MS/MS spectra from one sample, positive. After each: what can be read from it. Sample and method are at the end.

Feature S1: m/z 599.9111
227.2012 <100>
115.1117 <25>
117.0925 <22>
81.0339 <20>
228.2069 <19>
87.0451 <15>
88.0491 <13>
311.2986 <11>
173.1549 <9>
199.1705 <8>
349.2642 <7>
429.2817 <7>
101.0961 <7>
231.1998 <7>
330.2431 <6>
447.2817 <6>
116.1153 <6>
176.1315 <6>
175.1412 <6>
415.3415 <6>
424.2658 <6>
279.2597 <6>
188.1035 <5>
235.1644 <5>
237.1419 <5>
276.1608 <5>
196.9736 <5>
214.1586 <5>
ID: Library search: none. No formula scored well. Small ions: 115.1117 C7H15O+, 101.0961 C6H13O+, 81.0339 C5H5O+. tR 8.6 min.

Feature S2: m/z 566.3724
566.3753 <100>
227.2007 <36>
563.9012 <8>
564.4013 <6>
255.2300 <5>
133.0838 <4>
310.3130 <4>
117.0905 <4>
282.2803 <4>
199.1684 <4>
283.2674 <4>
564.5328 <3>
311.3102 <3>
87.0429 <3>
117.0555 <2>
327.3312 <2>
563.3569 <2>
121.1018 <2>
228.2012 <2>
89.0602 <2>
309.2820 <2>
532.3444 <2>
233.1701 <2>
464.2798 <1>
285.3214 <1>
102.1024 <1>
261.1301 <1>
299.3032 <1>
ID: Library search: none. No formula scored well. Small ions: 121.1018 C9H13+, 89.0602 C4H9O2+, 87.0429 C4H7O2+. tR 8.6 min.

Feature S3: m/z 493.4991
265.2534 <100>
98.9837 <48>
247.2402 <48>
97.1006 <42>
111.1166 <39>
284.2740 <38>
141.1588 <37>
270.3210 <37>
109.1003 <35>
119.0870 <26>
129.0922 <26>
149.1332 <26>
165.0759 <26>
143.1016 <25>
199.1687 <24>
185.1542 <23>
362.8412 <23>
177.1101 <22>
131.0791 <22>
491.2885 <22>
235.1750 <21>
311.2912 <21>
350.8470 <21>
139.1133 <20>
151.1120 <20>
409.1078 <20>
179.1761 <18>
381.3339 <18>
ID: Tentative composition C33H65O2+. Some main peaks are unassigned, so the spectrum may be mixed. tR 8.6 min.

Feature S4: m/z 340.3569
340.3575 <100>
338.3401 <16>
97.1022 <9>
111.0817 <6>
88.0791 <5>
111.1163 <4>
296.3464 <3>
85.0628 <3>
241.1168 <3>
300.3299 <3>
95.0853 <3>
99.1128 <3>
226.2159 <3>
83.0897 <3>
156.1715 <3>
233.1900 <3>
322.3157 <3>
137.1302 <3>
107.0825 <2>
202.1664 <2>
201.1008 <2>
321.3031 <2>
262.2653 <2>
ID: Tentative composition C22H46NO+. tR 8.6 min.

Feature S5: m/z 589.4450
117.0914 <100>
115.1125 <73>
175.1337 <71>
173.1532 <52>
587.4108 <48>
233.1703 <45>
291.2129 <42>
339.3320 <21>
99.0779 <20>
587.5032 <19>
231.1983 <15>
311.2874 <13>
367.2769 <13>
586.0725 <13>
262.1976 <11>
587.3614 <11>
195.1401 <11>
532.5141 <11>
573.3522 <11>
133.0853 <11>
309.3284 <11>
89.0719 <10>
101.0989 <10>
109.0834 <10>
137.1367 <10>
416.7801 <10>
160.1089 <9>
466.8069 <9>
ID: Tentative composition C36H61O6+. tR 8.6 min.

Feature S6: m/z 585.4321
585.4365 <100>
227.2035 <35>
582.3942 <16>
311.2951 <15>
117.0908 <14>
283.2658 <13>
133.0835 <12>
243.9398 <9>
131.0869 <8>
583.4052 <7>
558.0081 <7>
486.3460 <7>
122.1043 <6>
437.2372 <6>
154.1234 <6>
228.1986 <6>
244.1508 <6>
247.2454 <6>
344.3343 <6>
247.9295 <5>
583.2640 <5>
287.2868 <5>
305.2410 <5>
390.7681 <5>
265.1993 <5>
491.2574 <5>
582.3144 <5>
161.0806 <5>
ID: Tentative composition C31H62NaO8+. This scan alone may not settle the call. tR 8.5 min.

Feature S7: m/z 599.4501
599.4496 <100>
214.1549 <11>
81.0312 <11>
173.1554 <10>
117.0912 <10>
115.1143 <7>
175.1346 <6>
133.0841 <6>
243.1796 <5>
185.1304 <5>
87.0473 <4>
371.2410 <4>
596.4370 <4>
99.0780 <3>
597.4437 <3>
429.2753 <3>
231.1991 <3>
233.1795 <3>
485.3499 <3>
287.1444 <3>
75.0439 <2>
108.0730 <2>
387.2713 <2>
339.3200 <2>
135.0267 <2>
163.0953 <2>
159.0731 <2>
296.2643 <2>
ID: Tentative composition C32H64NaO8+. Another ion of the same compound would help confirm this. tR 8.6 min.

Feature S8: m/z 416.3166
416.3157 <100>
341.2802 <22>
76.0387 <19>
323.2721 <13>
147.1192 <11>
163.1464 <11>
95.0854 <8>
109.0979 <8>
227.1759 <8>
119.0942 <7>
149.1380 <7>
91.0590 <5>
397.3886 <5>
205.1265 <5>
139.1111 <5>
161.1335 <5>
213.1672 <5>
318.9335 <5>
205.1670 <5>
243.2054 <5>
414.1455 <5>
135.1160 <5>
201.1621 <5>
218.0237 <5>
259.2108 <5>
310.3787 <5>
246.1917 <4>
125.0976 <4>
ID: Composition C26H42NO3+; not identified further. tR 8.6 min.

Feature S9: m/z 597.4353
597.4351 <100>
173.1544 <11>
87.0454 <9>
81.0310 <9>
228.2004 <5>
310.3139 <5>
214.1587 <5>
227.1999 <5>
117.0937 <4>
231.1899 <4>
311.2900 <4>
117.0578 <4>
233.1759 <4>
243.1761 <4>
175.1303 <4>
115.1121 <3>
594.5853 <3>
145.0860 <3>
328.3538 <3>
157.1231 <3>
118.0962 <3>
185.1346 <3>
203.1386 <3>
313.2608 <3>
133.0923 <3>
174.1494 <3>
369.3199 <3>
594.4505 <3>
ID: Tentative composition C32H62NaO8+. Another ion of the same compound would help confirm this. tR 8.7 min.

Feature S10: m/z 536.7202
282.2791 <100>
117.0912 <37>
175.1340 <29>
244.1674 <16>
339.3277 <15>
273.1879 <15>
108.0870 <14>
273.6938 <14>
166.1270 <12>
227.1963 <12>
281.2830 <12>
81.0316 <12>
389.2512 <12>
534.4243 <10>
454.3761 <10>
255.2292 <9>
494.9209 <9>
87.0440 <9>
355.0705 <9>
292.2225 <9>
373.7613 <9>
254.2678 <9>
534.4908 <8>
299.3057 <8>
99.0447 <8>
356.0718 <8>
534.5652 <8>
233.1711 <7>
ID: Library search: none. No formula scored well. Small ions: 117.0912 C6H13O2+, 99.0447 C5H7O2+, 87.0440 C4H7O2+. tR 8.7 min.

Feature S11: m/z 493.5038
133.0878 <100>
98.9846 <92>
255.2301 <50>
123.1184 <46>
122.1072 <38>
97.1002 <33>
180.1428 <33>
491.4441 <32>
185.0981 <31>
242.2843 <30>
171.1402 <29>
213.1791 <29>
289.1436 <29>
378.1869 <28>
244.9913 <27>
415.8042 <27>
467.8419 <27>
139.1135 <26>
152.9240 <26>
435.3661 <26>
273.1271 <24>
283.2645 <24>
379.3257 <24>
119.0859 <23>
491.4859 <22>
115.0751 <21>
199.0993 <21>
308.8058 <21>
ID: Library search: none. No formula scored well. Small ions: 119.0859 C9H11+, 97.1002 C7H13+. tR 8.5 min.

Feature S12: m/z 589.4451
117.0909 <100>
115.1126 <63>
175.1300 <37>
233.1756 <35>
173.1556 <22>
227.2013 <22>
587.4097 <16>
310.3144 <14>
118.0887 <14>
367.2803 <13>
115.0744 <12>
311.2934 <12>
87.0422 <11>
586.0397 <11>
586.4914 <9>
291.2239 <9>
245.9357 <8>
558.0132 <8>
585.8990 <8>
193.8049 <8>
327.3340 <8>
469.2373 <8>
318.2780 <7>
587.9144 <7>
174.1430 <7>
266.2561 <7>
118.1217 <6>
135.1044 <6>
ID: Tentative composition C36H61O6+. This scan alone may not settle the call. tR 8.6 min.

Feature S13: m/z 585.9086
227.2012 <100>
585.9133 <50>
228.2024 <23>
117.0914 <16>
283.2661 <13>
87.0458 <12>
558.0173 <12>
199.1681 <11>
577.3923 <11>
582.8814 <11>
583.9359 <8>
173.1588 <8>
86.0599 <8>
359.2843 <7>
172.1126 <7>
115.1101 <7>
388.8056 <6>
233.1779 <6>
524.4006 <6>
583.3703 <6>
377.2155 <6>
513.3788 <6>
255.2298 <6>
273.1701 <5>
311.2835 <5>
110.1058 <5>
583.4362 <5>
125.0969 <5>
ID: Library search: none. No formula scored well. Small ions: 172.1126 C12H14N+, 117.0914 C6H13O2+, 86.0599 C4H8NO+. tR 8.6 min.

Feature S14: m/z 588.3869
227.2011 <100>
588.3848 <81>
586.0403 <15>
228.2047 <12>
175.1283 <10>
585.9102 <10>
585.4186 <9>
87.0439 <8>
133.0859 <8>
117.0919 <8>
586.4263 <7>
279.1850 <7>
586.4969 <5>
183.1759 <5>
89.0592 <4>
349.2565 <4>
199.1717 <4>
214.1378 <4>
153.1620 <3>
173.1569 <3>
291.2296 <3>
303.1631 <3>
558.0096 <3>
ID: Tentative composition C34H54NO7+. This scan alone may not settle the call. (p = 0.82). tR 8.6 min.
Peak formulas, by exact mass: 87.0439 = C4H7O2+; 227.2011 = C14H27O2+; 349.2565 = C18H37O6+; 588.3848 = C34H54NO7+ (precursor)
Possible structures for C34H50O7 [M+NH4]+ (probability): carbenoxolone, CC1(C(=O)O)CCC2(C)CCC3(C)C(=CC(=O)C4C5(C)CCC(OC(=O)CCC(=O)O)C(C)(C)C5CCC43C)C2C1: 25%; other: 75%

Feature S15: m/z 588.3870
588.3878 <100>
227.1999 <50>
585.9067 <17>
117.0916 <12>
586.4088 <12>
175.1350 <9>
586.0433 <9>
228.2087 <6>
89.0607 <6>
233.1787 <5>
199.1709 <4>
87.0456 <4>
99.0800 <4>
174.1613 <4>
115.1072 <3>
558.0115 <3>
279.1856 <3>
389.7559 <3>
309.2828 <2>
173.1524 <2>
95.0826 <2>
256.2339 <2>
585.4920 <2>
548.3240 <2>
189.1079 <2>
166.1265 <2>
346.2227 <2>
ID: Tentative composition C34H54NO7+. This scan alone may not settle the call. (p = 0.81). tR 8.6 min.
Peak formulas, by exact mass: 99.0800 = C6H11O+; 117.0916 = C6H13O2+; 173.1524 = C10H21O2+; 175.1350 = C12H17N+•; 227.1999 = C14H27O2+; 588.3878 = C34H54NO7+ (precursor)
Possible structures for C34H50O7 [M+NH4]+ (probability): carbenoxolone, CC1(C(=O)O)CCC2(C)CCC3(C)C(=CC(=O)C4C5(C)CCC(OC(=O)CCC(=O)O)C(C)(C)C5CCC43C)C2C1: 25%; other: 75%

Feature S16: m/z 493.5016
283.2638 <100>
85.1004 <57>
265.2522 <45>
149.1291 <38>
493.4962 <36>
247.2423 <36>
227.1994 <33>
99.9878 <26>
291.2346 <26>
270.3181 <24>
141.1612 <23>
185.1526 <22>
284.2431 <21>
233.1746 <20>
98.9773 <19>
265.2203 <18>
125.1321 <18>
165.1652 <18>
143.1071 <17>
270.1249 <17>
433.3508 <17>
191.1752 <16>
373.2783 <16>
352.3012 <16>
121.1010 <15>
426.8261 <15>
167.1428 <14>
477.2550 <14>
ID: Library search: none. No formula scored well. Small ions: 143.1071 C8H15O2+, 125.1321 C9H17+, 121.1010 C9H13+, 85.1004 C6H13+. tR 8.6 min.

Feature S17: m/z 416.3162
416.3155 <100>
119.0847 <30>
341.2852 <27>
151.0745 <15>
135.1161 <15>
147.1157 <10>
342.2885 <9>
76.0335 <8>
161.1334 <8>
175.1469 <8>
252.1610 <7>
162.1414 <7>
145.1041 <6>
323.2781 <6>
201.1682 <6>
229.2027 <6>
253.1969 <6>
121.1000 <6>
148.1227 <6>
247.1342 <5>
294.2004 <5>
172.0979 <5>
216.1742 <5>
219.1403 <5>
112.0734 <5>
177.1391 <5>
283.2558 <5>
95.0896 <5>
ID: Tentative composition C26H42NO3+. tR 8.6 min.

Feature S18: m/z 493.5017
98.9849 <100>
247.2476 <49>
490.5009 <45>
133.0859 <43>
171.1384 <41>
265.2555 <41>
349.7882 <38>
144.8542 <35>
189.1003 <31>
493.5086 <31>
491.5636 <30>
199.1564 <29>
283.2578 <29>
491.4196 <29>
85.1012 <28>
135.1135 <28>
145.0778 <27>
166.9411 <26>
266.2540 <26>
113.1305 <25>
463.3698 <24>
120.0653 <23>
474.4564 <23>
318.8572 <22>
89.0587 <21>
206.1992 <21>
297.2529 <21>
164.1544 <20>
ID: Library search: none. No formula scored well. Small ions: 171.1384 C10H19O2+, 133.0859 C6H13O3+, 120.0653 C4H10NO3+, 89.0587 C4H9O2+, 85.1012 C6H13+. Commonly read as 133.0859 (polyethylene glycol unit), 89.0587 (polyethylene glycol unit), though other structures fit. tR 8.5 min.

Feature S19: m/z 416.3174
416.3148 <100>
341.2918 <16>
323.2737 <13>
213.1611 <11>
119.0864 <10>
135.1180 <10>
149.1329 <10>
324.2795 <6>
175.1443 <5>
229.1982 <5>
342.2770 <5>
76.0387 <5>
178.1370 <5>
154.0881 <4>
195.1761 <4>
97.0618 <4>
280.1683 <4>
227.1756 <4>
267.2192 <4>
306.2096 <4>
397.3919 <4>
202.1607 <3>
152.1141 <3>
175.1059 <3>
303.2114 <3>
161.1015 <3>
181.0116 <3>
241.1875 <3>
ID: [M+H-H2O]+ of C26H43NO4; probably Glycolithocholic acid, CC(CCC(=O)NCC(=O)O)C1CCC2C3CCC4CC(O)CCC4(C)C3CCC12C or a near isomer. tR 8.6 min.

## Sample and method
Sample origin: Homo sapiens
MS platform: maXis impact HD
Run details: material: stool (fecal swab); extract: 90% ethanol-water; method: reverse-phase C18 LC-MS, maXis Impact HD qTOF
Project: American Gut Phase 1 - Metabolomics
